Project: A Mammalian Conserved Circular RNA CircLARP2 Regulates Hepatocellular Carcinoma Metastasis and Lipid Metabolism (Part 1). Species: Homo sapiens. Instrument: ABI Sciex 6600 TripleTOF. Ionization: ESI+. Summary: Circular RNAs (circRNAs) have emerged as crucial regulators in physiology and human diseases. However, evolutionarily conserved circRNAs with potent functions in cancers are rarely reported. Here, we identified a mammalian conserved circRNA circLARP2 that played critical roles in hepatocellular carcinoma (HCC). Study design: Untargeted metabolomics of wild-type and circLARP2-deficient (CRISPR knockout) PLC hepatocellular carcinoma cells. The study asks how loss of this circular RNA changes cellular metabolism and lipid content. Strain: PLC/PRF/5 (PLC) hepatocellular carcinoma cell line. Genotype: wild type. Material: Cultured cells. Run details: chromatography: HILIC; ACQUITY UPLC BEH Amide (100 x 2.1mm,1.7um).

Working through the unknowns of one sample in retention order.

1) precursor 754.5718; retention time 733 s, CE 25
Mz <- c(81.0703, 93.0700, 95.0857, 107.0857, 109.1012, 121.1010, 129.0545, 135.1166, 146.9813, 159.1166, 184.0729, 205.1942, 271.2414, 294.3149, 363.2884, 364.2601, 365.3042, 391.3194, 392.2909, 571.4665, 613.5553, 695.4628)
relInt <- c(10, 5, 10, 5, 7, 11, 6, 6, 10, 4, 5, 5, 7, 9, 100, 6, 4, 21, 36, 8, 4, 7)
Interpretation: Composition C43H81NO7P+; not identified further.

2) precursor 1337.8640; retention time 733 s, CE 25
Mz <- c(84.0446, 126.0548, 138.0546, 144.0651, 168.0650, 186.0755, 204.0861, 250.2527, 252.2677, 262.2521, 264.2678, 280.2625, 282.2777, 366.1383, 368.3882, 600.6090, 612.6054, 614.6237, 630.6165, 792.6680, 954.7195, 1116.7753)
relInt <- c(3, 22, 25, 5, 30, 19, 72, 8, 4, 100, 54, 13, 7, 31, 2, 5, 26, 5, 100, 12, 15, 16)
ann <- c(NA, "C6H8NO2+", "C7H8NO2+", "C6H10NO3+", "C8H10NO3+", "C8H12NO4+", "C8H14NO5+", "C17H32N+", NA, "C18H32N+", "C18H34N+", NA, NA, NA, NA, NA, NA, NA, NA, NA, NA, NA)
Interpretation: Composition C68H125N2O23+; not identified further. Class: Sphingolipids.

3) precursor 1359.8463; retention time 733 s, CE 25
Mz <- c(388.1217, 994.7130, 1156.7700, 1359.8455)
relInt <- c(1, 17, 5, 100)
ann <- c("C14H23NNaO10+", NA, "C60H111NNaO18+", "C68H124N2NaO23+ (precursor)")
Interpretation: C68H124N2NaO23+; most likely C68H124N2O23 as [M+Na]+. No structure assigned.

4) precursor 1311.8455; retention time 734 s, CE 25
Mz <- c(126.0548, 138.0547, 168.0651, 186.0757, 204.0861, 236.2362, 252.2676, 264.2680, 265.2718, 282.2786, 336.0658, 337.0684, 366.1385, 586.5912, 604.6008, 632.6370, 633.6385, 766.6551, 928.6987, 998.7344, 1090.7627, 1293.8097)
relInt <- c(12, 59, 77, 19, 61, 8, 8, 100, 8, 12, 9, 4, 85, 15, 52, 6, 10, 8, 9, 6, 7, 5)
ann <- c("C6H8NO2+", "C7H8NO2+", "C8H10NO3+", "C8H12NO4+", "C8H14NO5+", NA, NA, "C18H34N+", NA, "C18H36NO+", NA, NA, NA, NA, NA, NA, NA, NA, NA, "C52H104NO16+", "C58H108NO17+", NA)
Interpretation: Tentatively CCCCCCCCCCCCCC=CC(O)C(COC1OC(CO)C(OC2OC(CO)C(O)C(OC3OC(CO)C(O)C(OC4OC(CO)C(O)C(O)C4O)C3NC(C)=O)C2O)C(O)C1O)NC(=O)CCCCCCCCCCCCCCCCCCCCC or a related isomer (C66H122N2O23, [M+H]+).

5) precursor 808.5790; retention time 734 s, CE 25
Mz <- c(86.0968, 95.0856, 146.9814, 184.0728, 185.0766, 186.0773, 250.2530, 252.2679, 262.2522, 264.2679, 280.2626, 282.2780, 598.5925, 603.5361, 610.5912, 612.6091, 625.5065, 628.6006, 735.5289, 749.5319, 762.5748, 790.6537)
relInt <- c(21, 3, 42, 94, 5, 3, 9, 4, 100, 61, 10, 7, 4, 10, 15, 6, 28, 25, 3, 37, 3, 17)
ann <- c("C5H12N+", NA, "C2H5NaO4P+", NA, NA, NA, "C17H32N+", "C17H34N+", "C18H32N+", "C18H34N+", NA, NA, NA, "C39H71O4+", NA, "C42H78NO+", NA, "C40H79NNaO2+", NA, "C41H77NNaO7P+•", NA, NA)
Interpretation: Tentative composition C44H84NNaO8P+. Another ion of the same compound would help confirm this. The spectrum may be mixed.

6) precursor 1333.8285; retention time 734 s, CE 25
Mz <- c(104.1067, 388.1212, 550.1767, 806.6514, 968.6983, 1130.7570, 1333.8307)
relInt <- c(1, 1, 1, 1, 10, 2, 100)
ann <- c("C5H14NO+", "C14H23NNaO10+", NA, NA, NA, NA, "C66H122N2NaO23+ (precursor)")
Interpretation: Tentatively CCCCCCCCCCCCCC=CC(O)C(COC1OC(CO)C(OC2OC(CO)C(O)C(OC3OC(CO)C(O)C(OC4OC(CO)C(O)C(O)C4O)C3NC(C)=O)C2O)C(O)C1O)NC(=O)CCCCCCCCCCCCCCCCCCCCC or a related isomer (C66H122N2O23, [M+Na]+). Class: Sphingolipids.

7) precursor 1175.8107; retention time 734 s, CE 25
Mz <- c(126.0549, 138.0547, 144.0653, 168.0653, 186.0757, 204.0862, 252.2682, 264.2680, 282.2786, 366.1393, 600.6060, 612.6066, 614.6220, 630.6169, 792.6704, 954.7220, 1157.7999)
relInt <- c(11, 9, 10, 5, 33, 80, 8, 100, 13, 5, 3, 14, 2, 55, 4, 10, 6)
ann <- c("C6H8NO2+", "C7H8NO2+", "C6H10NO3+", "C8H10NO3+", "C8H12NO4+", "C8H14NO5+", "C17H34N+", "C18H34N+", "C18H36NO+", "C14H24NO10+", NA, NA, NA, NA, "C48H90NO7+", NA, NA)
Interpretation: Tentatively GA2 d18:1/24:1, CCCCCCCCC=CCCCCCCCCCCCCCC(=O)NC(COC1OC(CO)C(OC2OC(CO)C(OC3OC(CO)C(O)C(O)C3NC(C)=O)C(O)C2O)C(O)C1O)C(O)C=CCCCCCCCCCCCCC or a related isomer (C62H114N2O18, [M+H]+). Class: Sphingolipids.
Ranked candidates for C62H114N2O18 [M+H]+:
GA2 d18:1/24:1, CCCCCCCCC=CCCCCCCCCCCCCCC(=O)NC(COC1OC(CO)C(OC2OC(CO)C(OC3OC(CO)C(O)C(O)C3NC(C)=O)C(O)C2O)C(O)C1O)C(O)C=CCCCCCCCCCCCCC: 0.11
CCCCCCCCC=CCCCCCCCCCCCCCC(=O)NC(COC1OC(CO)C(OC2OC(CO)C(O)C(OC3OC(CO)C(O)C(O)C3NC(C)=O)C2O)C(O)C1O)C(O)C=CCCCCCCCCCCCCC: 0.09
none of these: 0.80

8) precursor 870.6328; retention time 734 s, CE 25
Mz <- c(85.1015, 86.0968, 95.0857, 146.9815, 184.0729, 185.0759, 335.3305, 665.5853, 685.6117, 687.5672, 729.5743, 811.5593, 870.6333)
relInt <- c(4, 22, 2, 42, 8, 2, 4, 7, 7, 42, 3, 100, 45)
ann <- c(NA, "C5H12N+", NA, "C2H5NaO4P+", NA, NA, NA, NA, NA, NA, NA, "C47H81NaO7P+ loss of C3H9N", "C50H90NNaO7P+ (precursor)")
Interpretation: Probably PC O-42:6, C50H90NO7P, as [M+Na]+. Another ion of the same compound would help confirm this.
